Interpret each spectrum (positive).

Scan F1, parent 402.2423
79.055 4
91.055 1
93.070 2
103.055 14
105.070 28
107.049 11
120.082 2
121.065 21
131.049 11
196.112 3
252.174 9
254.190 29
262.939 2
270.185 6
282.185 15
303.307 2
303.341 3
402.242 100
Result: Tentative composition C27H32NO2+. Observed at 4.2 min.
Fragment ions: 402.242 C27H32NO2+ precursor; 196.112 C14H14N+; 131.049 C9H7O+; 121.065 C8H9O+; 120.082 C8H10N+; 107.049 C7H7O+; 105.070 C8H9+; 103.055 C8H7+; 93.070 C7H9+; 91.055 C7H7+; 79.055 C6H7+

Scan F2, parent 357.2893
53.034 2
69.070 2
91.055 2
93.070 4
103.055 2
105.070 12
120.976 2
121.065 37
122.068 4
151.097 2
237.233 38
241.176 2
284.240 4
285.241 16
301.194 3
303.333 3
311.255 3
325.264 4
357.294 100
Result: Precursor loses CH4O to 325.264. Fragments with one fitting formula: 121.065 C8H9O+, 105.070 C8H9+, 103.055 C8H7+, 93.070 C7H9+, 91.055 C7H7+, 69.070 C5H9+. Formula: undetermined. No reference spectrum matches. Observed at 4.2 min.

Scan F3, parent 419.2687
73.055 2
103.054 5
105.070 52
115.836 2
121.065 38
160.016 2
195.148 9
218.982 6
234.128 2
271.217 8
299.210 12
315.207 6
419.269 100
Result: Tentative composition C27H35N2O2+. Observed at 4.2 min.
Fragment ions: 419.269 C27H35N2O2+ precursor; 315.207 C19H27N2O2+ (C8H8 lost); 271.217 C18H27N2+ (C9H8O2 lost); 234.128 C17H16N+ (C10H19NO2 lost); 121.065 C8H9O+; 105.070 C8H9+; 103.054 C8H7+

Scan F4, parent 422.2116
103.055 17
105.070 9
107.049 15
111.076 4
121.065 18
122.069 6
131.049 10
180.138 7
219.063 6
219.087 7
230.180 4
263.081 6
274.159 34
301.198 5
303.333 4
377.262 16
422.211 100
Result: Fragments with one fitting formula: 131.049 C9H7O+, 121.065 C8H9O+, 107.049 C7H7O+, 105.070 C8H9+. Formula: undetermined. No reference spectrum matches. Observed at 4.2 min.

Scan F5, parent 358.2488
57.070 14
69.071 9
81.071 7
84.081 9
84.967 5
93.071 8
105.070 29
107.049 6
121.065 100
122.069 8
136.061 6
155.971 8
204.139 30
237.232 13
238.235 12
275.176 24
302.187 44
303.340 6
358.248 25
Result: Ion C21H32N3O2+, likely [M+H]+ of C21H31N3O2; structure open. This scan alone may not settle the call. Observed at 4.3 min.
Fragment ions: 358.248 C21H32N3O2+ precursor; 302.187 C17H24N3O2+ (C4H8 lost); 275.176 C16H23N2O2+ (C5H9N lost); 204.139 C13H18NO+ (C8H14N2O lost); 121.065 C8H9O+; 107.049 C7H7O+; 105.070 C8H9+; 93.071 C7H9+; 84.081 C5H10N+; 81.071 C6H9+; 69.071 C5H9+; 57.070 C4H9+

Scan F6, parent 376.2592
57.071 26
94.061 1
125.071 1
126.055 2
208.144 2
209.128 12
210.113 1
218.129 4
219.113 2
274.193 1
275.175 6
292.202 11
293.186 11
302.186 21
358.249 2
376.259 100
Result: Likely CC(C)(C)C(=O)Nc1cc(NC(=O)C(C)(C)C)cc(NC(=O)C(C)(C)C)c1 (C21H33N3O3, [M+H]+). Likely class: Benzene and substituted derivatives. Observed at 4.3 min.
Fragment ions: 376.259 C21H34N3O3+ precursor; 358.249 C21H32N3O2+ (H2O lost); 302.186 C17H24N3O2+ (C4H10O lost); 293.186 C16H25N2O3+ (C5H9N lost); 292.202 C16H26N3O2+ (*Nc1cc(NC(=O)C(C)(C)C)cc(NC(=O)C(C)(C)C)c1); 275.175 C16H23N2O2+ (*c1cc(NC(=O)C(C)(C)C)cc(NC(=O)C(C)(C)C)c1); 219.113 C12H15N2O2+ (C9H19NO lost); 218.129 C12H16N3O+ (C9H18O2 lost); 210.113 C11H16NO3+ (C10H18N2 lost); 209.128 C11H17N2O2+ (C10H17NO lost); 208.144 C11H18N3O+ (C10H16O2 lost); 126.055 C6H8NO2+; 125.071 C6H9N2O+; 57.071 C4H9+ (*C(C)(C)C)
Ranked candidates for C21H33N3O3 [M+H]+: 0.75 CC(C)(C)C(=O)Nc1cc(NC(=O)C(C)(C)C)cc(NC(=O)C(C)(C)C)c1; 0.25 other

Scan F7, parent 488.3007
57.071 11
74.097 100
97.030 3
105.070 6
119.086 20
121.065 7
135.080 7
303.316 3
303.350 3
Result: Tentative formulas, best first: C28H42NO6+ (72% of fragment height). If C28H42NO6+: main product ions: 135.080 C9H11O+, 121.065 C8H9O+, 119.086 C9H11+, 105.070 C8H9+, 74.097 C4H12N+, 57.071 C4H9+. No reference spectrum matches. Observed at 4.3 min.

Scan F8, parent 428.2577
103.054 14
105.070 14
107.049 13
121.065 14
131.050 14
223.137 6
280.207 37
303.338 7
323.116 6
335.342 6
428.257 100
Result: Tentative formulas, best first: C29H34NO2+ (78% of fragment height). Top candidate: [M+H]+ of C29H33NO2. If C29H34NO2+: main product ions: 280.207 C20H26N+, 131.050 C9H7O+, 121.065 C8H9O+, 107.049 C7H7O+, 105.070 C8H9+, 103.054 C8H7+. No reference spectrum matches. Observed at 4.3 min.

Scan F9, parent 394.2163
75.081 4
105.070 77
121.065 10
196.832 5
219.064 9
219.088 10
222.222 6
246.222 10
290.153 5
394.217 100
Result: Fragments with one fitting formula: 121.065 C8H9O+, 105.070 C8H9+, 75.081 C4H11O+. Tentative formulas, best first: C20H32N3O3S+ (75% of fragment height). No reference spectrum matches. Observed at 4.2 min.

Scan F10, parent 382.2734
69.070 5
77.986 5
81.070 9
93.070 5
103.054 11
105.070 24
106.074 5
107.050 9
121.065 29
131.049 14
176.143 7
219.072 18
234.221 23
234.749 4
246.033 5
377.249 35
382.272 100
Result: Fragments with one fitting formula: 121.065 C8H9O+, 107.050 C7H7O+, 105.070 C8H9+, 103.054 C8H7+, 93.070 C7H9+, 81.070 C6H9+, 69.070 C5H9+. Formula: undetermined. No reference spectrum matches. Observed at 4.3 min.

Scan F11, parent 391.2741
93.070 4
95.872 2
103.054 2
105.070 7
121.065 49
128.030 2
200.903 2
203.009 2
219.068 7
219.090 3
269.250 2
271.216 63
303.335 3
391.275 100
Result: The ion is C26H35N2O+. Observed at 4.4 min.

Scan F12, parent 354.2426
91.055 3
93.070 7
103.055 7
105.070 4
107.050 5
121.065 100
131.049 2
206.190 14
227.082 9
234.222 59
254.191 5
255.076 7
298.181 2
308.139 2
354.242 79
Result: Ion C23H32NO2+, likely [M+H]+ of C23H31NO2; structure open. Observed at 4.1 min.
Fragment ions: 354.242 C23H32NO2+ precursor; 254.191 C18H24N+ (C5H8O2 lost); 234.222 C16H28N+ (C7H4O2 lost); 206.190 C14H24N+ (C9H8O2 lost); 121.065 C8H9O+; 107.050 C7H7O+; 103.055 C8H7+; 93.070 C7H9+

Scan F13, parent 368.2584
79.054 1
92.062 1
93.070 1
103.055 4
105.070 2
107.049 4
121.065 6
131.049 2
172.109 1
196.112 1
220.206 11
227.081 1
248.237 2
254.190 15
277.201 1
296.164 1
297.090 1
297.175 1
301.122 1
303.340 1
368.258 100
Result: Tentative composition C24H34NO2+. Observed at 4.3 min.
Fragment ions: 368.258 C24H34NO2+ precursor; 254.190 C18H24N+ (C6H10O2 lost); 248.237 C17H30N+ (C7H4O2 lost); 220.206 C15H26N+ (C9H8O2 lost); 196.112 C14H14N+ (C10H20O2 lost); 131.049 C9H7O+; 121.065 C8H9O+; 107.049 C7H7O+; 105.070 C8H9+; 103.055 C8H7+; 79.054 C6H7+

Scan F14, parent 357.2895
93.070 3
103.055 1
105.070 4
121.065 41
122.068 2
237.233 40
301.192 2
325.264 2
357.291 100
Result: Tentative formulas, best first: C23H37N2O+ (84% of fragment height). Top candidate: [M+H]+ of C23H36N2O. If C23H37N2O+: fragments: 325.264 C22H33N2+, 237.233 C15H29N2+, 121.065 C8H9O+, 105.070 C8H9+, 93.070 C7H9+. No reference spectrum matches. Observed at 4.3 min.

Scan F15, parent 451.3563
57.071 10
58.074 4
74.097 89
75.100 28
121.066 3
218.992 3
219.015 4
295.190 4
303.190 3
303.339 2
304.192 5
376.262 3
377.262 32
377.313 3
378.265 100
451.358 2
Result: Fragments with one fitting formula: 74.097 C4H12N+, 57.071 C4H9+. Formula: undetermined. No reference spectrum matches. Observed at 4.2 min.

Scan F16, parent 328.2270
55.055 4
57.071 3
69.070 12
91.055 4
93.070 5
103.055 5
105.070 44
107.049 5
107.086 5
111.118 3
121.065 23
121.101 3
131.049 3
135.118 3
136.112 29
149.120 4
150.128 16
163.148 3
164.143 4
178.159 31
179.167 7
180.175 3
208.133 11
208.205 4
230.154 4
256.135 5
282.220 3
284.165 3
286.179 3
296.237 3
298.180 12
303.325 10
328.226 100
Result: Tentative formulas, best first: C21H30NO2+ (76% of fragment height). Top candidate: [M+H]+ of C21H29NO2. If C21H30NO2+: fragment formulas: 298.180 C19H24NO2+, 284.165 C18H22NO2+, 256.135 C16H18NO2+, 230.154 C15H20NO+, 180.175 C12H22N+, 178.159 C12H20N+, 164.143 C11H18N+, 163.148 C12H19+, 150.128 C10H16N+, 136.112 C9H14N+, 135.118 C10H15+, 131.049 C9H7O+, 121.101 C9H13+, 121.065 C8H9O+, 111.118 C8H15+, 107.086 C8H11+, 107.049 C7H7O+, 105.070 C8H9+, 103.055 C8H7+, 93.070 C7H9+, 91.055 C7H7+, 69.070 C5H9+, 57.071 C4H9+, 55.055 C4H7+. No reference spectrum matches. Observed at 4.3 min.

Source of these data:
Organism or sample type: Staphylococcus
Mass spectrometer: Q Exactive HF
Preparation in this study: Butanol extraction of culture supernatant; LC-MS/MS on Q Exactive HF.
Medium: BHI
Project: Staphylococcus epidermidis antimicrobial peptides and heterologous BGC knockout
